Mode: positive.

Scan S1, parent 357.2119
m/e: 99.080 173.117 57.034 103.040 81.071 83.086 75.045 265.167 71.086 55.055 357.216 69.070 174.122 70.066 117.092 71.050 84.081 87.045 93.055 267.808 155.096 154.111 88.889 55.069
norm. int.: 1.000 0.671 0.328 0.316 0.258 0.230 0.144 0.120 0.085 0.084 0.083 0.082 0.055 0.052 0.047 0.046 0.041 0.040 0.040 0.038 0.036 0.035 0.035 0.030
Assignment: Peaks explained: 173.117 C9H17O3+, 99.080 C6H11O+. Tentatively CCC(COCC(O)CO)(COCC(O)CO)COCC(O)CO (C15H32O9, [M+H]+). Likely class: Glycerolipids. Eluted at 96 s.
Possible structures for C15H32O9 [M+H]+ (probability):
- CCC(COCC(O)CO)(COCC(O)CO)COCC(O)CO, p=0.54
- 3-[5,6-bis(2,3-dihydroxypropoxy)hexoxy]propane-1,2-diol, OCC(O)COCCCCC(COCC(O)CO)OCC(O)CO, p=0.04
- CCC(COC(CO)CO)(COC(CO)CO)COC(CO)CO (in silico), p=0.04
- none of these, p=0.38

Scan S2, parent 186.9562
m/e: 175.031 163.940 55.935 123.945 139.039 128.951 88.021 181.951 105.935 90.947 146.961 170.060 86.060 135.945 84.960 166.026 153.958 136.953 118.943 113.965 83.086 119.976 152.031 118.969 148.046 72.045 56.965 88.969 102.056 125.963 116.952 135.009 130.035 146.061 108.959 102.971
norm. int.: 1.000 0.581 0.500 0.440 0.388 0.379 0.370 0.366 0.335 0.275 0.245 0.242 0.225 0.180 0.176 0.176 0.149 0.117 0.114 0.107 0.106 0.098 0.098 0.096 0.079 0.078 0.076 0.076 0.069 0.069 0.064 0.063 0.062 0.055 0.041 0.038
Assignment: Likely inorganic or metal-containing ion. Eluted at 93 s.

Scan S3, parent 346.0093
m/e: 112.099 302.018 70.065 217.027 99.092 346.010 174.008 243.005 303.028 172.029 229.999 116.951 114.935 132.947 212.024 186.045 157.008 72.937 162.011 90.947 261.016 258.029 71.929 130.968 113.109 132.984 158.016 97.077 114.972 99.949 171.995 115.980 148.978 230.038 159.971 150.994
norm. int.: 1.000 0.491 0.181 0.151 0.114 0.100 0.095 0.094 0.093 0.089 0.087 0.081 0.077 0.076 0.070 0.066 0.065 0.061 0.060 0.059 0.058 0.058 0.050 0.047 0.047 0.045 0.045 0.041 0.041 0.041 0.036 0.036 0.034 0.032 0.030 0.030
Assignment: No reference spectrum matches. No confident formula. Mass differences fit CO2 to 302.018. Fragments with one fitting formula: 99.092 C5H11N2+, 70.065 C4H8N+. Often a marker: 70.065 (proline immonium); isomers are possible. Eluted at 86 s.

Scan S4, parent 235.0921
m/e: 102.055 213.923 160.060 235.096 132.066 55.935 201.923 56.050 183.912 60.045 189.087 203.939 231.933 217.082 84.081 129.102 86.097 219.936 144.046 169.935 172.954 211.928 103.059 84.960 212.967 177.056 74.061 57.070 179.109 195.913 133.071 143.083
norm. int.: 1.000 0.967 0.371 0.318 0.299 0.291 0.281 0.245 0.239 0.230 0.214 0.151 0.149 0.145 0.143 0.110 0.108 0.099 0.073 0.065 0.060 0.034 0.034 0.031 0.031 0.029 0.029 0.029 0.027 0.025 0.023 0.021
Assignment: Main product ions: 160.060 C6H10NO4+, 102.055 C4H8NO2+. Likely Ethylenediaminetriacetic acid, O=C(O)CNCCN(CC(=O)O)CC(=O)O (C8H14N2O6, [M+H]+). Likely class: Carboxylic acids and derivatives. Eluted at 93 s.
Possible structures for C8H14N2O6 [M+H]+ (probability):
- Ethylenediaminetriacetic acid, O=C(O)CNCCN(CC(=O)O)CC(=O)O, p=0.71
- none of these, p=0.29

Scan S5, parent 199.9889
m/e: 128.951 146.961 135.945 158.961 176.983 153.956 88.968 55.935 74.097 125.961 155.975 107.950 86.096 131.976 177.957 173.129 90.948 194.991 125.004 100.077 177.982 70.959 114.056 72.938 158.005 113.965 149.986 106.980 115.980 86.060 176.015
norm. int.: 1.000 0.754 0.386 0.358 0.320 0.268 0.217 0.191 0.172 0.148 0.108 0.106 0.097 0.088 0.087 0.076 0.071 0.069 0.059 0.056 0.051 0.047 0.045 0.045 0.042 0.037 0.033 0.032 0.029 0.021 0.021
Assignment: Likely inorganic or metal-containing ion. Eluted at 81 s.

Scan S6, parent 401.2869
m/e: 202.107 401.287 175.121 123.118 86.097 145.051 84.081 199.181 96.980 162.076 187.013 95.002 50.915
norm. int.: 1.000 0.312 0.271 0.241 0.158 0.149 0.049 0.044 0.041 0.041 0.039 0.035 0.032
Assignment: [M+H]+ of C18H36N6O4; probably IIR, CCC(C)C(N)C(=O)NC(C(=O)NC(CCCN=C(N)N)C(=O)O)C(C)CC or a near isomer. This scan alone may not settle the call. Eluted at 82 s.
Possible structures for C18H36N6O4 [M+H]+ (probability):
- CCCCC(NC(=O)C(N)C(C)CC)C(=O)NC(CCCN=C(N)N)C(=O)O, p=0.13
- IIR, CCC(C)C(N)C(=O)NC(C(=O)NC(CCCN=C(N)N)C(=O)O)C(C)CC, p=0.09
- leucylleucylarginine, CC(C)CC(N)C(=O)NC(CC(C)C)C(=O)NC(CCCN=C(N)N)C(=O)O, p=0.09
- CC(C)CC(NC(=O)C(N)C(C)(C)C)C(=O)NC(CCCN=C(N)N)C(=O)O, p=0.07
- none of these, p=0.62

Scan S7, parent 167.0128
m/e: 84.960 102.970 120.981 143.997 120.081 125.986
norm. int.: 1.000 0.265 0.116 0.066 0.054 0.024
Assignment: Likely inorganic or metal-containing ion. Eluted at 95 s.

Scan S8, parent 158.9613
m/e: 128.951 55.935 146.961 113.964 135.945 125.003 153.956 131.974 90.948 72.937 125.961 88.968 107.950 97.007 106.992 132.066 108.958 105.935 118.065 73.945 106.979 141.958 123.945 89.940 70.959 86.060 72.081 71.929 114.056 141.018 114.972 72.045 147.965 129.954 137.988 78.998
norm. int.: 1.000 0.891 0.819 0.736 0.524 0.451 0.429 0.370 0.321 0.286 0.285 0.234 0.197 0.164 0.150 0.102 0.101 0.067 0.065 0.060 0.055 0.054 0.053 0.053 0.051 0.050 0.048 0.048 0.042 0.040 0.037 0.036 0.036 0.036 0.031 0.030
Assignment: Likely inorganic or metal-containing ion. Eluted at 83 s.

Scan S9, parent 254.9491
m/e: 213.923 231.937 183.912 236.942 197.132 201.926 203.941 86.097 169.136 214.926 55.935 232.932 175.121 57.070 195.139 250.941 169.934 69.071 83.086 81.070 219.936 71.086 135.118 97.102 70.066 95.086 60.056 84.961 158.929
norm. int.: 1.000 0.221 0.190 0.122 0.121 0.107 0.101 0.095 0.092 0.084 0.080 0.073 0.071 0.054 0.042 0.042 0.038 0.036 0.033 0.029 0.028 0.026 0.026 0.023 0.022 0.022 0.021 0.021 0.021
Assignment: Likely inorganic or metal-containing ion. Eluted at 87 s.

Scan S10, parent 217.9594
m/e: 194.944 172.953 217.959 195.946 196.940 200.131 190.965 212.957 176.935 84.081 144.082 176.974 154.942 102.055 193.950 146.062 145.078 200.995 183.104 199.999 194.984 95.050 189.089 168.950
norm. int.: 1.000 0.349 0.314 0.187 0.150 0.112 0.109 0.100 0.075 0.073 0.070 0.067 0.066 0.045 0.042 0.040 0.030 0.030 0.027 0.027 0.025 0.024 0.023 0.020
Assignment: Likely inorganic or metal-containing ion. Eluted at 84 s.

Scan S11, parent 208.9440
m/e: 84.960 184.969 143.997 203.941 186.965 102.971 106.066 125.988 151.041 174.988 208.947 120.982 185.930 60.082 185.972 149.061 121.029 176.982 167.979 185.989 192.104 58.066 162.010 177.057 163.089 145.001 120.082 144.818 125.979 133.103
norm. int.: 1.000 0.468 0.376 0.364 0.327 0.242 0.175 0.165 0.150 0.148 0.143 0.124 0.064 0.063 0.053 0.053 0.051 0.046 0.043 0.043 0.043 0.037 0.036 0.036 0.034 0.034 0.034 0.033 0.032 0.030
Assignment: Likely inorganic or metal-containing ion. Eluted at 96 s.

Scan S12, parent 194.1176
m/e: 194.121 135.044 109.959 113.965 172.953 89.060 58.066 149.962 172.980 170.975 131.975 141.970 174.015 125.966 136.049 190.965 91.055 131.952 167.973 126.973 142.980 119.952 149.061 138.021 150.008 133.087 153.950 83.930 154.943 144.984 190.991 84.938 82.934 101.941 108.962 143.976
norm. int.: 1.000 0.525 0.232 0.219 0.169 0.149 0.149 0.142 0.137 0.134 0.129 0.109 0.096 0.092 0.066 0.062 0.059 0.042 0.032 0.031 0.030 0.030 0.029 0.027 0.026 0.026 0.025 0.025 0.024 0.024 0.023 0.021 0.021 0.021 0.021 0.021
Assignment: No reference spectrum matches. No confident formula. Mass differences fit C3H9N to 135.044. Fragments with one fitting formula: 91.055 C7H7+, 89.060 C4H9O2+, 58.066 C3H8N+. Often a marker: 89.060 (polyethylene glycol unit); isomers are possible. Eluted at 87 s.

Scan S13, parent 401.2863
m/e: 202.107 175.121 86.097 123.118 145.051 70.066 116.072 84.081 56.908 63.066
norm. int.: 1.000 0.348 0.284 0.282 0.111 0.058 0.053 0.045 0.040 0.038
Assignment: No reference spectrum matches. No confident formula. Fragments with one fitting formula: 116.072 C5H10NO2+, 86.097 C5H12N+, 70.066 C4H8N+. Often a marker: 86.097 (leucine or isoleucine immonium); isomers are possible. Eluted at 94 s.

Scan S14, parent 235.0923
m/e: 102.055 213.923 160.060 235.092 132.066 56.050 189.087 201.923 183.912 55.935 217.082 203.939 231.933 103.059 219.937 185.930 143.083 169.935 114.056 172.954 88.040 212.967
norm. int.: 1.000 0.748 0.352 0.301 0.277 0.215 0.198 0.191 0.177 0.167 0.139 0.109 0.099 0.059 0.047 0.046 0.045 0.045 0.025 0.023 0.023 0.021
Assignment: Assigned ions: 160.060 C6H10NO4+, 102.055 C4H8NO2+. Likely Ethylenediaminetriacetic acid, O=C(O)CNCCN(CC(=O)O)CC(=O)O (C8H14N2O6, [M+H]+). Likely class: Carboxylic acids and derivatives. Eluted at 81 s.
Possible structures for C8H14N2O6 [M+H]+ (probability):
- Ethylenediaminetriacetic acid, O=C(O)CNCCN(CC(=O)O)CC(=O)O, p=0.72
- none of these, p=0.28

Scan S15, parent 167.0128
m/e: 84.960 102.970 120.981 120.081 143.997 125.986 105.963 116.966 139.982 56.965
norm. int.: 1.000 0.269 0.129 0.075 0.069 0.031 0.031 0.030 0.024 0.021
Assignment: Likely inorganic or metal-containing ion. Eluted at 82 s.

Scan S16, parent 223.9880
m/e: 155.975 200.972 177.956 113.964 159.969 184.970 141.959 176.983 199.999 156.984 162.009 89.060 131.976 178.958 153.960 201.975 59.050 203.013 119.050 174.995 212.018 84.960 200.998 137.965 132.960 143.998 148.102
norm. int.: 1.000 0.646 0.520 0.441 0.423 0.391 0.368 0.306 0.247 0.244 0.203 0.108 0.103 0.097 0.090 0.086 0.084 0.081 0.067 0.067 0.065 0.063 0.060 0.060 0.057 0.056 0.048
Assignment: Likely inorganic or metal-containing ion. Eluted at 97 s.

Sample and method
Sample origin: Homo sapiens
MS platform: Q Exactive
Preparation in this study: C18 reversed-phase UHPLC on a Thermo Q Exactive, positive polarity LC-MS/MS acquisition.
Sample: method: C18 RP-UHPLC, positive mode, Q Exactive; material: blood plasma
Study: ONR HumanStudy
MassIVE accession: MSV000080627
